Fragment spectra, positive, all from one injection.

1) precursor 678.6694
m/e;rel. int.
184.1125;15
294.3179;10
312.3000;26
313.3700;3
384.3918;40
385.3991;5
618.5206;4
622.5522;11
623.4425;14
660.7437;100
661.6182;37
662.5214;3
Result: The ion is C44H88NO3+. A better scan would help confirm this. Eluted at 63.2 min.

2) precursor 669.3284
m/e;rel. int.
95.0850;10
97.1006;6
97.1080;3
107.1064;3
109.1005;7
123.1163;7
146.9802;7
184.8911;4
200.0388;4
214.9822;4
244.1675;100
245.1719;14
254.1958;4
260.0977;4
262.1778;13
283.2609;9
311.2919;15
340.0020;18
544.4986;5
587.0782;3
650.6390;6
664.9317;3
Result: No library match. Formula: undetermined. Low-mass fragments fit 123.1163 C9H15+, 109.1005 C8H13+, 97.1006 C7H13+, 95.0850 C7H11+. Eluted at 66.8 min.

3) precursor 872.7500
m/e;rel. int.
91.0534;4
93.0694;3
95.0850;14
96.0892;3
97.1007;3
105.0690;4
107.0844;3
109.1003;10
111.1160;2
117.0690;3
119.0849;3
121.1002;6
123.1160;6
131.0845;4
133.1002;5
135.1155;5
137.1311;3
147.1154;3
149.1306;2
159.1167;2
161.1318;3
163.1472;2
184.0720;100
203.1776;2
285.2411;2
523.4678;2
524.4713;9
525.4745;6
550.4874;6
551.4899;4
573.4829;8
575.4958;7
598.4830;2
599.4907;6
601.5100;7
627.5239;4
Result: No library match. Formula: undetermined. Low-mass fragments fit 123.1160 C9H15+, 121.1002 C9H13+, 109.1003 C8H13+, 95.0850 C7H11+. Eluted at 66.0 min.

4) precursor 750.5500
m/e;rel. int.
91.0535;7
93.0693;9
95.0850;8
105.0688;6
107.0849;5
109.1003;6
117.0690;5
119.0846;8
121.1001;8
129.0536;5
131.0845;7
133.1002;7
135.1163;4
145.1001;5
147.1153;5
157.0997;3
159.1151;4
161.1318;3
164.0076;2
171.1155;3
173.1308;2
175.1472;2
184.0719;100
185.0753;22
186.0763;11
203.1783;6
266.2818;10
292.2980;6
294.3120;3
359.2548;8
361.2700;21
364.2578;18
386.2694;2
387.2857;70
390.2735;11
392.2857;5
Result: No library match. Formula: undetermined. Low-mass fragments fit 147.1153 C11H15+, 133.1002 C10H13+, 131.0845 C10H11+, 121.1001 C9H13+, 119.0846 C9H11+, 109.1003 C8H13+, 105.0688 C8H9+, 95.0850 C7H11+, 93.0693 C7H9+, 91.0535 C7H7+. Eluted at 63.8 min.

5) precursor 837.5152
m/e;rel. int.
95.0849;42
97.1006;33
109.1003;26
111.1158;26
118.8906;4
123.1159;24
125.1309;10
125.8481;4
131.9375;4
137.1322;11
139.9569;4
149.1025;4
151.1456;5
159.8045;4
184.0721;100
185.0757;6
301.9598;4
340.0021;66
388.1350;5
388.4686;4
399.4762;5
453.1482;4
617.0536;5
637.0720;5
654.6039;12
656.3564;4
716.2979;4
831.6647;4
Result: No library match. Formula: undetermined. Low-mass fragments fit 137.1322 C10H17+, 125.1309 C9H17+, 123.1159 C9H15+, 111.1158 C8H15+, 109.1003 C8H13+, 97.1006 C7H13+, 95.0849 C7H11+. Eluted at 64.4 min.

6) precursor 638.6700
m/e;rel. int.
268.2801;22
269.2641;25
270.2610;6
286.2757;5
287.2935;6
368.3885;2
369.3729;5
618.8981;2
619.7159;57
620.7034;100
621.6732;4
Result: Likely inorganic or metal-containing ion. Eluted at 62.9 min.

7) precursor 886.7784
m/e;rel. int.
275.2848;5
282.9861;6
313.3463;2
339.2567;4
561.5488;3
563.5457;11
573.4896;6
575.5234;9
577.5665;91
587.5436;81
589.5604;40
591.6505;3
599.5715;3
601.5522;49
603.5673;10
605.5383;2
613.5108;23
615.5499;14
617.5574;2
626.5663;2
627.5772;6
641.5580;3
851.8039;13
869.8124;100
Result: Ion formula probably C56H104NO6+. Eluted at 67.2 min.
Fragment ions: 577.5665 C42H73+; 601.5522 C40H73O3+; 603.5673 C40H75O3+; 615.5499 C37H75O6+

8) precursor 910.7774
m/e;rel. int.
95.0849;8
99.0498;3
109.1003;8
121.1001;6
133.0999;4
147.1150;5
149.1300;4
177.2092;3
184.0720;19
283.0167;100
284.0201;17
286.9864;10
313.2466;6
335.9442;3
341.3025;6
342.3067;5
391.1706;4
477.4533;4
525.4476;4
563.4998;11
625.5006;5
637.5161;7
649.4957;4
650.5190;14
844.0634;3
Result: Ion formula probably C58H104NO6+. Some main peaks are unassigned, so the spectrum may be mixed. Eluted at 66.7 min.

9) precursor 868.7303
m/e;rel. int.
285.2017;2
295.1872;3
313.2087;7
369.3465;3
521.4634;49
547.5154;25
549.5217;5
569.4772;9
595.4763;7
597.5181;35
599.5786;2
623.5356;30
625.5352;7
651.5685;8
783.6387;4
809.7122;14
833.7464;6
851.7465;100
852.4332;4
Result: Ion formula probably C55H98NO6+. Eluted at 64.4 min.

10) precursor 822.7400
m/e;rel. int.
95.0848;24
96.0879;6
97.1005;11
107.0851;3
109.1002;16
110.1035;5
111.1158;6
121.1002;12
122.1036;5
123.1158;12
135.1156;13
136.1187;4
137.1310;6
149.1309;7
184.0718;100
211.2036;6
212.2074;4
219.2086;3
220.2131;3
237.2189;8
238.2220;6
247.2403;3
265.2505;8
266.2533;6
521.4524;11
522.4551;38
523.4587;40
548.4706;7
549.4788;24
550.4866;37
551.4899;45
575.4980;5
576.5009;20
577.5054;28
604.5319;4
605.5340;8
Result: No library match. Formula: undetermined. Low-mass fragments fit 149.1309 C11H17+, 137.1310 C10H17+, 135.1156 C10H15+, 123.1158 C9H15+, 121.1002 C9H13+, 111.1158 C8H15+, 109.1002 C8H13+, 97.1005 C7H13+, 95.0848 C7H11+. Eluted at 66.1 min.

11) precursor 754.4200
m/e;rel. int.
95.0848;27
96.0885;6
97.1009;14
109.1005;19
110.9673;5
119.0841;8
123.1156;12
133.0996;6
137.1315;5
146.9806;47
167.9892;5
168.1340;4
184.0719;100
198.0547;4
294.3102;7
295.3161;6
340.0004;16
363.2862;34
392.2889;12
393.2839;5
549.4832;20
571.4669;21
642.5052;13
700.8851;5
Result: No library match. Formula: undetermined. Low-mass fragments fit 137.1315 C10H17+, 133.0996 C10H13+, 123.1156 C9H15+, 119.0841 C9H11+, 109.1005 C8H13+, 97.1009 C7H13+, 95.0848 C7H11+. Eluted at 61.8 min.

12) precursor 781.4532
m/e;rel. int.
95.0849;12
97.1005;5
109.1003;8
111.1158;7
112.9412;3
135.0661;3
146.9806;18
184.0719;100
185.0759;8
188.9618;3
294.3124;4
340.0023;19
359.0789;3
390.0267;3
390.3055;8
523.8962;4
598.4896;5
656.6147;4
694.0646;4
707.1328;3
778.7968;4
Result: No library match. Formula: undetermined. Low-mass fragments fit 111.1158 C8H15+, 109.1003 C8H13+, 97.1005 C7H13+, 95.0849 C7H11+. Eluted at 64.5 min.

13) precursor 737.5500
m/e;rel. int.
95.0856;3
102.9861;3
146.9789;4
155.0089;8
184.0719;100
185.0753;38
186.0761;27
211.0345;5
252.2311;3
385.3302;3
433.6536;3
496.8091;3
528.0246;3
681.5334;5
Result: Probably SM 37:5;O2, C42H77N2O6P, as [M+H]+. Eluted at 62.1 min.
Fragment ions: 155.0089 C3H8O5P+; 184.0719 C5H15NO4P+; 211.0345 C6H12O6P+

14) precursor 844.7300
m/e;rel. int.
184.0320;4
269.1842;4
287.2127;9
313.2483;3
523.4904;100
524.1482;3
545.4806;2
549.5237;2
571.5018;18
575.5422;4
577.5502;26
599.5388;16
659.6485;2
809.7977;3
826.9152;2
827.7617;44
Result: The ion is C53H98NO6+. A better scan would help confirm this. Eluted at 66.0 min.
Fragment ions: 571.5018 C38H67O3+; 577.5502 C38H73O3+

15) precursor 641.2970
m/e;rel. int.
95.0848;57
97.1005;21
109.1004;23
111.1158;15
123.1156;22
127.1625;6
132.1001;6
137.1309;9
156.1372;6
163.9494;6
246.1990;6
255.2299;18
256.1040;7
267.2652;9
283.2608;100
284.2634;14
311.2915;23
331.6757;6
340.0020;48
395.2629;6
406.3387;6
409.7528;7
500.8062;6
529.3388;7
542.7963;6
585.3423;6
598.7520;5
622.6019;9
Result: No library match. Formula: undetermined. Low-mass fragments fit 156.1372 C9H18NO+, 137.1309 C10H17+, 123.1156 C9H15+, 111.1158 C8H15+, 109.1004 C8H13+, 97.1005 C7H13+, 95.0848 C7H11+. Eluted at 64.3 min.

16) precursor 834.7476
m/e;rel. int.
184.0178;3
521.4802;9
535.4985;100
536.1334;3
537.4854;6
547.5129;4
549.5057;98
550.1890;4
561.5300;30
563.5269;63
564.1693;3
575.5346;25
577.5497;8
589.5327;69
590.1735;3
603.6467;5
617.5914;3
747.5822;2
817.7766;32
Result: Ion formula probably C52H100NO6+. A better scan would help confirm this. Eluted at 66.7 min.

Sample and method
Species: Homo sapiens
Instrument: LTQ Orbitrap Velos
Study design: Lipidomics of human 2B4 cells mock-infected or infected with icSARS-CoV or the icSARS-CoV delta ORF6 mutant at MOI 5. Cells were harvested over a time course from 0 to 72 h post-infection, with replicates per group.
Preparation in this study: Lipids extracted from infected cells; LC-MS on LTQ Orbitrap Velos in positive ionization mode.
Sample: time: 24 h post-infection; method: lipidomics, positive ionization, LTQ Orbitrap Velos; dose: MOI 5; strain: 2B4; treatment: mock infection; material: cells
Dataset: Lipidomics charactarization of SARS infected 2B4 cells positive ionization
